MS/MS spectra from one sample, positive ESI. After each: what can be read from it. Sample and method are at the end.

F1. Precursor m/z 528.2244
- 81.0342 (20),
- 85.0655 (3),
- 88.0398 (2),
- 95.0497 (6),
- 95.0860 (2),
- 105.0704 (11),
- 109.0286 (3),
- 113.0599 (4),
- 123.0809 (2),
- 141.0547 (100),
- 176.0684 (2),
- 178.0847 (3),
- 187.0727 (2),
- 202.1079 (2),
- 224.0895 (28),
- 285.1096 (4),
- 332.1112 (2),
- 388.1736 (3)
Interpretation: Fragments with one fitting formula: 141.0547 C7H9O3+, 105.0704 C8H9+, 95.0497 C6H7O+, 81.0342 C5H5O+. No formula scored well. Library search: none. Retention time: 12.7 min.

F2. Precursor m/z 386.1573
- 86.0970 (12) (C5H12N+),
- 93.0707 (6) (C7H9+),
- 105.0703 (34) (C8H9+),
- 205.0837 (13) (C10H14NaO3+),
- 215.0689 (7) (C11H12NaO3+),
- 224.0898 (10) (C9H15NNaO4+),
- 248.0894 (73) (C11H15NNaO4+),
- 250.0957 (7),
- 256.0949 (14) (C13H15NNaO3+),
- 264.0840 (11) (C11H15NNaO5+),
- 292.0789 (14) (C12H15NNaO6+ (loss of C7H10)),
- 310.0898 (100),
- 311.0927 (9),
- 312.0949 (25),
- 326.1724 (96),
- 342.1682 (20) (C18H25NNaO4+ (loss of CO2)),
- 352.1510 (9),
- 370.1629 (22)
Interpretation: Ion C19H25NNaO6+, likely [M+Na]+ of C19H25NO6; structure open. Another ion of the same compound would help confirm this. Estimated probability 0.74. Retention time: 12.8 min.

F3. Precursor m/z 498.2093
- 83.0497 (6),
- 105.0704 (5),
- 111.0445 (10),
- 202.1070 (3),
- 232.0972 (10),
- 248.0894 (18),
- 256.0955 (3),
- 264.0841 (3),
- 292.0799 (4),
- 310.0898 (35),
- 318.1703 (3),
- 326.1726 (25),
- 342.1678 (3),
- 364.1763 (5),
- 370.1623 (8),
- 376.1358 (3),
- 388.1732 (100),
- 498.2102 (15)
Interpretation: Fragments with one fitting formula: 111.0445 C6H7O2+, 105.0704 C8H9+, 83.0497 C5H7O+. No formula scored well. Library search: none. Retention time: 12.8 min.

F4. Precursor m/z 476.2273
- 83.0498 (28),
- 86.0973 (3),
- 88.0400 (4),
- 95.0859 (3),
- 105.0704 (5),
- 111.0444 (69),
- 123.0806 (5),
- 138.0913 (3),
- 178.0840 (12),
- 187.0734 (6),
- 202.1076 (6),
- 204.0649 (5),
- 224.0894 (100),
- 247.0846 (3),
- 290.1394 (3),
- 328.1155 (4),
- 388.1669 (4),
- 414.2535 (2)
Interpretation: Fragments with one fitting formula: 123.0806 C8H11O+, 111.0444 C6H7O2+, 105.0704 C8H9+, 83.0498 C5H7O+. Candidate ion formulas, none certain: C25H34NO8+ (84% of fragment height). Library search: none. Retention time: 12.8 min.

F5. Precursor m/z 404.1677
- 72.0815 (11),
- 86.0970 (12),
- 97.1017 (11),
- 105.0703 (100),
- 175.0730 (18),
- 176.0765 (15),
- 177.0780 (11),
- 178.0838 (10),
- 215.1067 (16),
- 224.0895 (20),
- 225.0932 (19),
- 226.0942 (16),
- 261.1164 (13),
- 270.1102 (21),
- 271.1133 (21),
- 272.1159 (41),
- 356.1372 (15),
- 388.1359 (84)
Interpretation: Tentative composition C19H27NNaO7+. Another ion of the same compound would help confirm this. Retention time: 12.9 min.

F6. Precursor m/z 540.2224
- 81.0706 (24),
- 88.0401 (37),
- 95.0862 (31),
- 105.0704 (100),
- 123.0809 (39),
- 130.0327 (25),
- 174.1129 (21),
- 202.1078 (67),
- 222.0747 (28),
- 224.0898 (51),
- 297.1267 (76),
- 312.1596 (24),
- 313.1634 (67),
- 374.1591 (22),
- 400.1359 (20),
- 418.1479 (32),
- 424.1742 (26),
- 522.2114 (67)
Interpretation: Mass differences fit H2O to 522.2114. Fragments with one fitting formula: 174.1129 C8H16NO3+, 123.0809 C8H11O+, 105.0704 C8H9+, 95.0862 C7H11+, 88.0401 C3H6NO2+, 81.0706 C6H9+. No formula scored well. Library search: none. Retention time: 12.9 min.

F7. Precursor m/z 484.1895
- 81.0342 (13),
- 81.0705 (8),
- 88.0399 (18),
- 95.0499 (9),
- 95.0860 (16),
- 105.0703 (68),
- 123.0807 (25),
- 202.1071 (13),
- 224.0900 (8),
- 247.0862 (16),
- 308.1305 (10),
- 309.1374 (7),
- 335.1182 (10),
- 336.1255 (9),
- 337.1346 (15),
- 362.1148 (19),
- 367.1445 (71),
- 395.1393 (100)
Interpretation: Fragments with one fitting formula: 123.0807 C8H11O+, 105.0703 C8H9+, 95.0860 C7H11+, 95.0499 C6H7O+, 88.0399 C3H6NO2+, 81.0705 C6H9+, 81.0342 C5H5O+. No formula scored well. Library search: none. Retention time: 12.9 min.

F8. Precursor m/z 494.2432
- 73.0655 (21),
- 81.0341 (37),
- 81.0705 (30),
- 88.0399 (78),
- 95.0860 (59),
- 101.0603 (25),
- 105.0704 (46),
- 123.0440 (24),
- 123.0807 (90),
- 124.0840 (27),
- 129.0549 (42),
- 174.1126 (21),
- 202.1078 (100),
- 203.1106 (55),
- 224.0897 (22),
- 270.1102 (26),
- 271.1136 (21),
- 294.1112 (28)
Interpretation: Fragments with one fitting formula: 174.1126 C8H16NO3+, 129.0549 C6H9O3+, 123.0807 C8H11O+, 123.0440 C7H7O2+, 105.0704 C8H9+, 101.0603 C5H9O2+, 95.0860 C7H11+, 88.0399 C3H6NO2+, 81.0705 C6H9+, 81.0341 C5H5O+, 73.0655 C4H9O+. No formula scored well. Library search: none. Retention time: 12.9 min.

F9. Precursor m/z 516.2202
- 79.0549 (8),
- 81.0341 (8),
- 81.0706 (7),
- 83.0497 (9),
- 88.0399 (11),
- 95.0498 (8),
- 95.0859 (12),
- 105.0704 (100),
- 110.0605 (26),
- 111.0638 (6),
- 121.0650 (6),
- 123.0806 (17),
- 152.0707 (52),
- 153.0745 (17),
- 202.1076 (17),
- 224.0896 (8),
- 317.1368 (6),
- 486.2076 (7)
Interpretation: Fragments with one fitting formula: 152.0707 C8H10NO2+, 123.0806 C8H11O+, 121.0650 C8H9O+, 110.0605 C6H8NO+, 105.0704 C8H9+, 95.0859 C7H11+, 95.0498 C6H7O+, 88.0399 C3H6NO2+, 83.0497 C5H7O+, 81.0706 C6H9+, 81.0341 C5H5O+, 79.0549 C6H7+. Candidate ion formulas, none certain: C25H35NNaO9+ (87% of fragment height). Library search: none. Retention time: 12.9 min.

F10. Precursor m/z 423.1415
- 81.0705 (9) (C6H9+),
- 88.0399 (8),
- 95.0860 (20) (C7H11+),
- 105.0703 (18) (C8H9+),
- 107.0859 (7) (C8H11+),
- 109.1015 (11) (C8H13+),
- 119.0856 (8) (C9H11+),
- 121.1014 (7) (C9H13+),
- 123.0808 (9) (C8H11O+),
- 133.1014 (9) (C10H13+),
- 135.1170 (5) (C10H15+),
- 202.1073 (8),
- 289.1517 (12),
- 301.0675 (6),
- 307.0933 (6),
- 377.1357 (14) (C21H22NaO5+ (loss of CH2O2)),
- 382.1887 (5),
- 423.1417 (100) (C22H24NaO7+ precursor)
Interpretation: Tentative composition C22H24NaO7+. Estimated probability 0.84. Retention time: 13.0 min.

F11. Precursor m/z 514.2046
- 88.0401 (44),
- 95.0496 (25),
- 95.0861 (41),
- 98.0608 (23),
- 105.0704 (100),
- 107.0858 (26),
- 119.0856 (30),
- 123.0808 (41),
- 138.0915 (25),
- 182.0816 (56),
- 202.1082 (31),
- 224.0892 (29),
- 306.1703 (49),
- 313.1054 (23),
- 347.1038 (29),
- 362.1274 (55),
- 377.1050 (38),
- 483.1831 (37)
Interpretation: Fragments with one fitting formula: 138.0915 C8H12NO+, 123.0808 C8H11O+, 119.0856 C9H11+, 107.0858 C8H11+, 105.0704 C8H9+, 98.0608 C5H8NO+, 95.0861 C7H11+, 95.0496 C6H7O+. Candidate ion formulas, none certain: C25H33NNaO9+ (76% of fragment height). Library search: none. Retention time: 13.0 min.

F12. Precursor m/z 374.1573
- 81.0706 (3),
- 86.0972 (6) (C5H12N+),
- 91.0548 (3),
- 105.0703 (12) (C8H9+),
- 106.0739 (4),
- 107.0498 (4),
- 138.0187 (8) (C6H4NO3+),
- 215.0675 (12) (C11H12NaO3+),
- 234.0753 (5),
- 235.0605 (14) (C12H11O5+),
- 250.0692 (17) (C10H13NNaO5+),
- 256.0944 (28) (C13H15NNaO3+),
- 278.0632 (47) (C11H13NNaO6+ (loss of C7H12)),
- 296.0742 (100),
- 312.1572 (4),
- 328.1522 (19) (C17H23NNaO4+ (loss of CH2O2)),
- 356.1470 (46) (C18H23NNaO5+ (loss of H2O)),
- 374.1586 (87) (C18H25NNaO6+ precursor)
Interpretation: Tentative composition C18H25NNaO6+. Estimated probability 0.63. Retention time: 13.0 min.

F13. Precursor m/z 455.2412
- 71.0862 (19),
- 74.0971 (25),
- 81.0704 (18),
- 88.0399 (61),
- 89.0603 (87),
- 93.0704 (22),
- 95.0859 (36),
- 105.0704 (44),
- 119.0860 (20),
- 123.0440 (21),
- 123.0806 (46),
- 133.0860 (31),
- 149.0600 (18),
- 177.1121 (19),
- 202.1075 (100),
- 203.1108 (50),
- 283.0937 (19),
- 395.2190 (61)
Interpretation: Fragments with one fitting formula: 133.0860 C6H13O3+, 123.0806 C8H11O+, 123.0440 C7H7O2+, 119.0860 C9H11+, 105.0704 C8H9+, 95.0859 C7H11+, 93.0704 C7H9+, 89.0603 C4H9O2+, 88.0399 C3H6NO2+, 81.0704 C6H9+, 74.0971 C4H12N+, 71.0862 C5H11+. Possible markers: 133.0860 (polyethylene glycol unit), 89.0603 (polyethylene glycol unit). No formula scored well. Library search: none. Retention time: 13.0 min.

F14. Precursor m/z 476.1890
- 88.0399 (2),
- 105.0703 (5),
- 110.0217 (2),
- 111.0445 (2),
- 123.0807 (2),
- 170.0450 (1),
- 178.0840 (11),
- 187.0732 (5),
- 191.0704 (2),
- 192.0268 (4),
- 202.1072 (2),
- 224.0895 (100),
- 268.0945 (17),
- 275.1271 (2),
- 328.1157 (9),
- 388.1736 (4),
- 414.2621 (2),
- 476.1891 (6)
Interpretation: Fragments with one fitting formula: 105.0703 C8H9+. Candidate ion formulas, none certain: C22H31NNaO9+ (88% of fragment height). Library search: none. Retention time: 13.1 min.

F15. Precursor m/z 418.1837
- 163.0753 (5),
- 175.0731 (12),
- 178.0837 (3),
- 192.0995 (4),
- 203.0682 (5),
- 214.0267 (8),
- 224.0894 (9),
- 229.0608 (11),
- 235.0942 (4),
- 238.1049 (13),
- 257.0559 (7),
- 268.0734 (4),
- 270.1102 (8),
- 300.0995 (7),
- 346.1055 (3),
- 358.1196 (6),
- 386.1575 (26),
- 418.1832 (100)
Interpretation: Mass differences fit CH4O to 386.1575. No formula scored well. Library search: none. Retention time: 13.1 min.

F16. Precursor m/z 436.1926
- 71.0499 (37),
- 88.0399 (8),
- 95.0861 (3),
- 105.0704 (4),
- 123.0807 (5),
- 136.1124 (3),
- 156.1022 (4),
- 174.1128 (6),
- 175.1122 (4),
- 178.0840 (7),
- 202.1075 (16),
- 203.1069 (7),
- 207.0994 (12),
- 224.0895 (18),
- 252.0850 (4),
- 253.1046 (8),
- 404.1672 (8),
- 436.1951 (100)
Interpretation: Mass differences fit CH4O to 404.1672. Fragments with one fitting formula: 174.1128 C8H16NO3+, 156.1022 C8H14NO2+, 136.1124 C9H14N+, 123.0807 C8H11O+, 105.0704 C8H9+, 95.0861 C7H11+, 88.0399 C3H6NO2+. No formula scored well. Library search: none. Retention time: 13.2 min.

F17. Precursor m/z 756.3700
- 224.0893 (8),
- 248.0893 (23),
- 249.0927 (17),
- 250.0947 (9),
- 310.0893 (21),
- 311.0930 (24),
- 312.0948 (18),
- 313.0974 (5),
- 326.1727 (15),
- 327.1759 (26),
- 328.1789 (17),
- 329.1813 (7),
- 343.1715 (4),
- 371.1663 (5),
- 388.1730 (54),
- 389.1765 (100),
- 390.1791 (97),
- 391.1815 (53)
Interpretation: Candidate ion formulas, none certain: C39H54N3O12+ (93% of fragment height). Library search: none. Retention time: 13.2 min.

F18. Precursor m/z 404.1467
- 88.0398 (4) (C3H6NO2+),
- 133.0648 (6) (C9H9O+),
- 174.1129 (4) (C8H16NO3+),
- 175.0729 (5) (C9H12NaO2+),
- 192.0268 (7) (C7H7NNaO4+),
- 202.1078 (8) (C9H16NO4+),
- 203.1071 (4) (C13H15O2+),
- 224.0900 (8) (C9H15NNaO4+),
- 240.0634 (10) (C12H11NNaO3+),
- 248.0894 (8) (C11H15NNaO4+),
- 256.0949 (9) (C13H15NNaO3+),
- 270.1102 (22) (C14H17NNaO3+),
- 310.0905 (8),
- 324.1570 (14),
- 342.1686 (15),
- 358.1623 (5),
- 386.1602 (11),
- 404.1460 (100) (C22H23NNaO5+ precursor)
Interpretation: Tentative composition C22H23NNaO5+. Estimated probability 0.58. Retention time: 13.3 min.

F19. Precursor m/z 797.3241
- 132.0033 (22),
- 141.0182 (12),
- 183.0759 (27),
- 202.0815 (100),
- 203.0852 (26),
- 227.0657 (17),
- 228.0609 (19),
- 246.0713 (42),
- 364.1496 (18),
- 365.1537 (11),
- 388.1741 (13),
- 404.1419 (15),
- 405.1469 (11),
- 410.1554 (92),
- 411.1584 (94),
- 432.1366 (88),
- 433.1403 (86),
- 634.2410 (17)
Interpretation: No formula scored well. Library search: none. Retention time: 13.3 min.

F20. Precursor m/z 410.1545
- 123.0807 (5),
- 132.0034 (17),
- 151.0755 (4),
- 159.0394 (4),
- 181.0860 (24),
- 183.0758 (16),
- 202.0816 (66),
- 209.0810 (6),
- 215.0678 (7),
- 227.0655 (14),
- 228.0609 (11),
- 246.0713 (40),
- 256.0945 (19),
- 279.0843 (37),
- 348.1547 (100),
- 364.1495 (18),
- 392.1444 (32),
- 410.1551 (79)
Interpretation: Mass differences fit H2O to 392.1444, CH2O2 to 364.1495. Fragments with one fitting formula: 123.0807 C8H11O+. No formula scored well. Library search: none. Retention time: 13.3 min.

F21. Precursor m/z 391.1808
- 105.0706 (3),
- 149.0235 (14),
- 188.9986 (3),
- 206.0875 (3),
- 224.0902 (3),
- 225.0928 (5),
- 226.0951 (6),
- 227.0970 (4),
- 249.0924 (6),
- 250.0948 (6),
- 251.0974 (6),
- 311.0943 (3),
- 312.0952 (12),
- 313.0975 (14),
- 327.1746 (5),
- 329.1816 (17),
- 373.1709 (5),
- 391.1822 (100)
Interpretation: Mass differences fit H2O to 373.1709. Fragments with one fitting formula: 105.0706 C8H9+. No formula scored well. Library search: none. Retention time: 13.3 min.

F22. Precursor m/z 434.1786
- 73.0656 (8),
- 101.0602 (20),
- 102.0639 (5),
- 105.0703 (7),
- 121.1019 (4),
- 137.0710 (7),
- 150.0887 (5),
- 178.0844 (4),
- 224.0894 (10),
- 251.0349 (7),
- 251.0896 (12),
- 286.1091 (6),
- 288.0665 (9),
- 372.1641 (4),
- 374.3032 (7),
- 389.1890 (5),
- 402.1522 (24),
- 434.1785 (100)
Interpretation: Mass differences fit CH4O to 402.1522. Fragments with one fitting formula: 137.0710 C7H9N2O+, 121.1019 C9H13+, 105.0703 C8H9+, 101.0602 C5H9O2+. Candidate ion formulas, none certain: C18H24N7O6+ (72% of fragment height). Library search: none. Retention time: 13.4 min.

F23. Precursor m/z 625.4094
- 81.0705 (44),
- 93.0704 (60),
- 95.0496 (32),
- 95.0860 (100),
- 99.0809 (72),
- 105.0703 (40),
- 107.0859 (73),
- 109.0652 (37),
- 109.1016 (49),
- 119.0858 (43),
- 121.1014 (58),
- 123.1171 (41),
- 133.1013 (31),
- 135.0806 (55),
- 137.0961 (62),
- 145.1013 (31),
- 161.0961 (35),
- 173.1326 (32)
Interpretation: Candidate ion formulas, none certain: C38H57O7+ (100% of fragment height). Top candidate: [M+H]+ of C38H56O7. If C38H57O7+: main product ions: 173.1326 C13H17+, 161.0961 C11H13O+, 145.1013 C11H13+, 137.0961 C9H13O+, 135.0806 C9H11O+, 133.1013 C10H13+, 123.1171 C9H15+, 121.1014 C9H13+, 119.0858 C9H11+, 109.1016 C8H13+, 109.0652 C7H9O+, 107.0859 C8H11+, 105.0703 C8H9+, 99.0809 C6H11O+, 95.0860 C7H11+, 95.0496 C6H7O+, 93.0704 C7H9+, 81.0705 C6H9+. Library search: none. Retention time: 13.4 min.

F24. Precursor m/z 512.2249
- 88.0401 (2) (C3H6NO2+),
- 89.0604 (3) (C4H9O2+),
- 95.0860 (2) (C7H11+),
- 97.0651 (2) (C6H9O+),
- 125.0601 (2) (C7H9O2+),
- 134.0368 (2),
- 150.0890 (3) (C7H13NNaO+),
- 202.1073 (2) (C9H16NO4+),
- 214.0835 (3) (C11H13NNaO2+),
- 224.0896 (8) (C9H15NNaO4+),
- 256.2639 (4),
- 283.2636 (4),
- 285.1464 (19) (C16H22NaO3+),
- 297.1109 (2) (C16H18NaO4+),
- 357.1186 (11) (C17H20NNaO6+•),
- 358.1264 (6) (C17H21NNaO6+),
- 480.1996 (15) (C25H31NNaO7+ (loss of CH4O)),
- 512.2266 (100) (C26H35NNaO8+ precursor)
Interpretation: Ion C26H35NNaO8+, likely [M+Na]+ of C26H35NO8; structure open. Estimated probability 0.83. Retention time: 13.5 min.

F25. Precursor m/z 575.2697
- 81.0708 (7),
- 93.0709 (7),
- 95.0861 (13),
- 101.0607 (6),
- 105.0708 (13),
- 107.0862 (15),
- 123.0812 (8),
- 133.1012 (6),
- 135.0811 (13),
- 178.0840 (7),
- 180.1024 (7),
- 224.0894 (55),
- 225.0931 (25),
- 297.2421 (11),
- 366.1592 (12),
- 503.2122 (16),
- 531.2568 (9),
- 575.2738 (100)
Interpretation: Fragments with one fitting formula: 135.0811 C9H11O+, 133.1012 C10H13+, 123.0812 C8H11O+, 107.0862 C8H11+, 95.0861 C7H11+. No formula scored well. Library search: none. Retention time: 13.5 min.

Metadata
Study organism: Streptomyces
Acquired on: Q Exactive
Extract: methanol
Genotype: wild type
Data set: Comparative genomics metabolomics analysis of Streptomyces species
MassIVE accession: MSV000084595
